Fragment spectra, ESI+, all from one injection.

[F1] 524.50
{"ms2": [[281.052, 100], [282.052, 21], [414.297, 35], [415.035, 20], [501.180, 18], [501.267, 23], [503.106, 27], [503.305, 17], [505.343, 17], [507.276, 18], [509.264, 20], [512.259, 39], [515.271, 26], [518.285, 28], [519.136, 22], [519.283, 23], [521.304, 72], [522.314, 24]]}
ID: Likely siloxane background ion. A better scan would help confirm this. tR 819 s.

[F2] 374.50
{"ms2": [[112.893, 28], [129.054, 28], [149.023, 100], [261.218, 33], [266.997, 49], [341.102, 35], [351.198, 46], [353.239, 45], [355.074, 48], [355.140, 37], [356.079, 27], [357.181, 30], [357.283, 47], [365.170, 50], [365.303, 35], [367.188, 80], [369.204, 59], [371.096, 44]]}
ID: Likely siloxane background ion. A better scan would help confirm this. tR 819 s.

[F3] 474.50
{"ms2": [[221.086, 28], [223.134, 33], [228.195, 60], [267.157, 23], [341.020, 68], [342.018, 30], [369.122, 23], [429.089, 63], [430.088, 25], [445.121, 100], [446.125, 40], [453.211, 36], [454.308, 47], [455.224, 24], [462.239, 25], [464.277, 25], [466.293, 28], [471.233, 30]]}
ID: Likely siloxane background ion. A better scan would help confirm this. tR 819 s.

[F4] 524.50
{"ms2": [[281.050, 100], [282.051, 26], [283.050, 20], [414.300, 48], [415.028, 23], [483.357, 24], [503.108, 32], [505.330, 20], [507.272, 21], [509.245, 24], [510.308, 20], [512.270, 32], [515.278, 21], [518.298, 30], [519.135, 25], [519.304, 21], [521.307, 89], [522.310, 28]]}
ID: Likely siloxane background ion. A better scan would help confirm this. tR 819 s.

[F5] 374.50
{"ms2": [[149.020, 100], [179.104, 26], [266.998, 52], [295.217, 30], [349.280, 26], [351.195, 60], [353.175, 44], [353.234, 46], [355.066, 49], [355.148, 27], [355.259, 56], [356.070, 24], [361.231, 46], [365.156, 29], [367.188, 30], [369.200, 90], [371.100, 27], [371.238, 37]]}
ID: Likely siloxane background ion. A better scan would help confirm this. tR 820 s.

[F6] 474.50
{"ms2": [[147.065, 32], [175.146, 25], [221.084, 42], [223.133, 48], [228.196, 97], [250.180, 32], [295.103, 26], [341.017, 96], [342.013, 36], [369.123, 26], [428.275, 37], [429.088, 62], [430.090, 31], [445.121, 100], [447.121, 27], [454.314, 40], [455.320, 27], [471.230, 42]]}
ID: Likely siloxane background ion. A better scan would help confirm this. tR 820 s.

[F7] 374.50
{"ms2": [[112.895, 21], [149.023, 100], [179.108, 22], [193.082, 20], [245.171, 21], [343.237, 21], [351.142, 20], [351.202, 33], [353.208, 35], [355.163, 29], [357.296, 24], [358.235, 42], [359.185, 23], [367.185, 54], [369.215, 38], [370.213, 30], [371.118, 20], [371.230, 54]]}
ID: Likely siloxane background ion. A better scan would help confirm this. tR 821 s.

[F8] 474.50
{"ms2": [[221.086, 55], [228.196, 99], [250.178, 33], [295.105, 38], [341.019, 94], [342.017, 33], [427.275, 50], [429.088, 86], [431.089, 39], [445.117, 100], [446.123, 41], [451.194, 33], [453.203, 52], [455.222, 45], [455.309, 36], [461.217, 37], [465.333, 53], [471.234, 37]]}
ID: Likely siloxane background ion. A better scan would help confirm this. tR 821 s.

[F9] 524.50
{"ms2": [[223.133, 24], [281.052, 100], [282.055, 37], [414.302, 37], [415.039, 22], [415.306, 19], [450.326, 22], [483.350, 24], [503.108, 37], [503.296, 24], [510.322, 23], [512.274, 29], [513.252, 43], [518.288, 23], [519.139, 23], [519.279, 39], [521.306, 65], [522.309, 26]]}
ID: Likely siloxane background ion. A better scan would help confirm this. tR 821 s.

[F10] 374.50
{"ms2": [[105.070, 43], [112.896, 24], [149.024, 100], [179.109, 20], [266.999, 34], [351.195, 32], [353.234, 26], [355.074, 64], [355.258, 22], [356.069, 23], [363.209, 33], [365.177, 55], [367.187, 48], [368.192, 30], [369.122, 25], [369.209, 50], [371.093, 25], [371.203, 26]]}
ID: Likely siloxane background ion. A better scan would help confirm this. tR 821 s.

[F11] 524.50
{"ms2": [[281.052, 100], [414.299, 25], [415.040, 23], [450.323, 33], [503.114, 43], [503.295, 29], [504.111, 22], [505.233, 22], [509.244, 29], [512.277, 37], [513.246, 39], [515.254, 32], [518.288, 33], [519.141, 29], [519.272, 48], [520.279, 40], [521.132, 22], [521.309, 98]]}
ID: Likely siloxane background ion. A better scan would help confirm this. tR 821 s.

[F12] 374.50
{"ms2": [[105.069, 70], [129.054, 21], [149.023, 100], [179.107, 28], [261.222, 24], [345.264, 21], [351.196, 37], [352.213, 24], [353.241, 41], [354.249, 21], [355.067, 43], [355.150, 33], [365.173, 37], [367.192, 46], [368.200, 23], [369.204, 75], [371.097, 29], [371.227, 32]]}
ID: Likely siloxane background ion. A better scan would help confirm this. tR 822 s.

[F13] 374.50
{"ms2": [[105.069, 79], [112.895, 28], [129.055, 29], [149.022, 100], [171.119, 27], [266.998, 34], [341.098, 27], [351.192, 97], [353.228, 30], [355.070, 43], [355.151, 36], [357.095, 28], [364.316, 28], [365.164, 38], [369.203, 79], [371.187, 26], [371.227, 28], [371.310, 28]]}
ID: Likely siloxane background ion. A better scan would help confirm this. tR 823 s.

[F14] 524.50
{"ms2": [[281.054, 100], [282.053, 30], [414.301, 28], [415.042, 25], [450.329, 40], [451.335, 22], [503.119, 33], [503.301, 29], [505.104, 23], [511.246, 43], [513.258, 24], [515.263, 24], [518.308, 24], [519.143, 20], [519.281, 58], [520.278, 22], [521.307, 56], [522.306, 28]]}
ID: Likely siloxane background ion. A better scan would help confirm this. tR 823 s.

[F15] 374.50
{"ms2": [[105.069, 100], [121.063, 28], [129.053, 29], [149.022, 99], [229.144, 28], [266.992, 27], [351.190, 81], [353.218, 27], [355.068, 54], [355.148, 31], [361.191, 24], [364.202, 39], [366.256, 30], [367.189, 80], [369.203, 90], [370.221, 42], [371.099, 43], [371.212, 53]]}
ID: Likely siloxane background ion. A better scan would help confirm this. tR 823 s.

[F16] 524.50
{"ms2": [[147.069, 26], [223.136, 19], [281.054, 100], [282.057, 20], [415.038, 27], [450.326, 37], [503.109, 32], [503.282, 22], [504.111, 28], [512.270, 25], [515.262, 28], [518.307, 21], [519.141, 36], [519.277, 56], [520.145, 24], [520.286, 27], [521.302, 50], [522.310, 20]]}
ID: Likely siloxane background ion. A better scan would help confirm this. tR 824 s.

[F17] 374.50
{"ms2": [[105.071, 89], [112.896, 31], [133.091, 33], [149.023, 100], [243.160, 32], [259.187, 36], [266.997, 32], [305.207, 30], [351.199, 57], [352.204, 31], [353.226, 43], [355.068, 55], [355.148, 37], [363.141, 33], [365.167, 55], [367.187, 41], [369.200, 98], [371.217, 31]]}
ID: Likely siloxane background ion. A better scan would help confirm this. tR 824 s.

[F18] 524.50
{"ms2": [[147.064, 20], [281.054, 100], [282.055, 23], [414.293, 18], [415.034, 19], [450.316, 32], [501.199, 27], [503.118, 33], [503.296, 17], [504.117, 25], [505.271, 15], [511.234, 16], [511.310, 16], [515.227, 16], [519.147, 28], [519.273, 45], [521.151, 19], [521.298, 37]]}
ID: Likely siloxane background ion. A better scan would help confirm this. tR 824 s.

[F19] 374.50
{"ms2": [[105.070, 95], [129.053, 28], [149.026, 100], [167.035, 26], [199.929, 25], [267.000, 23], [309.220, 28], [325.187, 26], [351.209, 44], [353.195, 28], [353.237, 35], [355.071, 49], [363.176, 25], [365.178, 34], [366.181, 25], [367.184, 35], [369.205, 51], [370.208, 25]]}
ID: Likely siloxane background ion. A better scan would help confirm this. tR 825 s.

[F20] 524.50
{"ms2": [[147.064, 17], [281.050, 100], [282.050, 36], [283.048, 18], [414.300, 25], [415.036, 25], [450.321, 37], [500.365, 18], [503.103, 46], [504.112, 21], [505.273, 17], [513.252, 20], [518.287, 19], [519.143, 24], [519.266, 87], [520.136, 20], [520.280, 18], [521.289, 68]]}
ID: Likely siloxane background ion. A better scan would help confirm this. tR 825 s.

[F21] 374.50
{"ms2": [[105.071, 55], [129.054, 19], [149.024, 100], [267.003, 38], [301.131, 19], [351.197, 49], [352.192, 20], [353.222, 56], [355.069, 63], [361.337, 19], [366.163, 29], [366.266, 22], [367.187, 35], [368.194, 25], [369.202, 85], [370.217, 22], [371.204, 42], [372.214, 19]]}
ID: Likely siloxane background ion. A better scan would help confirm this. tR 825 s.

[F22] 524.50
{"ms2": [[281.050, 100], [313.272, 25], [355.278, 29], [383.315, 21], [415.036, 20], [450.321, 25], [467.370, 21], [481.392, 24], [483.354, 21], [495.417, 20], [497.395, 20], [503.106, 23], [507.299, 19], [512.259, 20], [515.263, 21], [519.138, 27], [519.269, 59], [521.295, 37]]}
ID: Likely siloxane background ion. A better scan would help confirm this. tR 826 s.

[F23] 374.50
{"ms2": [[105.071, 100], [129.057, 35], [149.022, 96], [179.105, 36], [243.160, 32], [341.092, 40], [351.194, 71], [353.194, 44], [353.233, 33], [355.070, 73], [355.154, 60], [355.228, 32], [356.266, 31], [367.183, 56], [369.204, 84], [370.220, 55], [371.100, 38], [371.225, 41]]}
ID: Likely siloxane background ion. A better scan would help confirm this. tR 826 s.

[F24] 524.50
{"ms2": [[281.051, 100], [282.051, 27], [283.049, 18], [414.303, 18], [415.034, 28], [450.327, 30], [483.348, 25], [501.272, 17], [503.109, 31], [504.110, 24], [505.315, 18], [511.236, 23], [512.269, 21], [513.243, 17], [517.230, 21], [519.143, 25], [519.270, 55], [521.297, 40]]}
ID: Likely siloxane background ion. A better scan would help confirm this. tR 826 s.

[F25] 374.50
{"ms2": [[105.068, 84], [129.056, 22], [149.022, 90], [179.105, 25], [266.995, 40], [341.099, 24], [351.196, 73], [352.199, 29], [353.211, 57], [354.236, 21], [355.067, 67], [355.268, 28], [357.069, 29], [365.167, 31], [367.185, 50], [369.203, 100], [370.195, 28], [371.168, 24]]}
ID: Likely siloxane background ion. A better scan would help confirm this. tR 827 s.

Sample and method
Source: Homo sapiens
Instrument: TripleTOF 5600+
Material: serum
Clinical group: NASH with hepatocellular carcinoma
Method: SWATH positive mode
Dataset: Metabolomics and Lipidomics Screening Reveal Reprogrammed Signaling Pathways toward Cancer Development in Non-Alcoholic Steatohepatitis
Keywords: NASH, HCC, Cancer, Metabolomics
Accession: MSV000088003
